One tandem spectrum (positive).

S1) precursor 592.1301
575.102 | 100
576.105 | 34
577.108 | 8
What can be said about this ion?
Neutral losses: NH3 to 575.102. Candidate ion formulas, none certain: C30H26NO10S+ (score 0.10, explains 89%). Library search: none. Elutes at 479 s.

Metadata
Source given for the study: food metagenome
Instrument: maXis
Preparation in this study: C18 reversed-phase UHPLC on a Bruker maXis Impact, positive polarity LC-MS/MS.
Sample: material: ground illy coffee; setting: food; method: maXis Impact C18 RP-UHPLC positive mode
Study: GFOP CMI workshop test data
MassIVE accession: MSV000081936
